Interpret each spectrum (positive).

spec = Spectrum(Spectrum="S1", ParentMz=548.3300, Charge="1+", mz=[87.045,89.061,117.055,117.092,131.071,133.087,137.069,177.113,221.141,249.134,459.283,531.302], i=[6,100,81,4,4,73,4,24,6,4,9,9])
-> [M+NH4]+ of C23H46O13, probably COC(=O)COCCOCCOCCOCCOCCOCCOCCOCCOCCOCCO. Likely class: Carboxylic acids and derivatives. Eluted at 203 s.
Candidates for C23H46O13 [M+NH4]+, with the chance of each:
COC(=O)COCCOCCOCCOCCOCCOCCOCCOCCOCCOCCO, p=72%
O=C(O)CCOCCOCCOCCOCCOCCOCCOCCOCCOCCOCCO, p=4%
none of these, p=24%
Annotated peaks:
459.283: C20H43O11+ (C3H7NO2 lost)
249.134: C11H21O6+
177.113: C8H17O4+
133.087: C6H13O3+
117.055: C5H9O3+
89.061: C4H9O2+
87.045: C4H7O2+

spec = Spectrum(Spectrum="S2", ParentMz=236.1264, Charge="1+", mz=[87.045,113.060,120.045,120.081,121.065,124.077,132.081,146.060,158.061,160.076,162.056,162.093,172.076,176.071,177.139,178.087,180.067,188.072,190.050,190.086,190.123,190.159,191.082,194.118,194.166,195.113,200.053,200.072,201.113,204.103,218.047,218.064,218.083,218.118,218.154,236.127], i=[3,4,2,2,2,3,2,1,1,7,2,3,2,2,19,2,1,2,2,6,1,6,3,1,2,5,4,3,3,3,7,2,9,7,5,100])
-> Small ions: 132.081 C9H10N+, 124.077 C7H10NO+, 113.060 C6H9O2+, 87.045 C4H7O2+. Eluted at 203 s.

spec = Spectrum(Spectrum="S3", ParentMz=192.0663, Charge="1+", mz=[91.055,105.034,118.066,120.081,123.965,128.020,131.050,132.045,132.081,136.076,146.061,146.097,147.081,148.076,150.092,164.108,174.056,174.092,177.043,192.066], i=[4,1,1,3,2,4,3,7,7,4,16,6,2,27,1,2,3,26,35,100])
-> Likely formula C10H9NO3 ([M+H]+, ion C10H10NO3+). Eluted at 203 s.
Annotated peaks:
192.066: C10H10NO3+ (precursor)
177.043: C9H7NO3+•
174.056: C10H8NO2+ (H2O lost)
148.076: C9H10NO+ (CO2 lost)
146.061: C9H8NO+ (CH2O2 lost)
136.076: C8H10NO+ (C2O2 lost)
132.045: C8H6NO+ (C2H4O2 lost)
131.050: C9H7O+ (CH3NO2 lost)
120.081: C8H10N+ (C2O3 lost)
91.055: C7H7+ (C3H3NO3 lost)

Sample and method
Organisms in the study include: Epicoccum, Bacillus
Acquired on: Q Exactive
Preparation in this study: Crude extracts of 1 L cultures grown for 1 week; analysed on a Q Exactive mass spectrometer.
Sample metadata: time: 1 week; setting: light; material: crude extract of culture
Title: Florida Citrus Strains crude extracts - 02212020
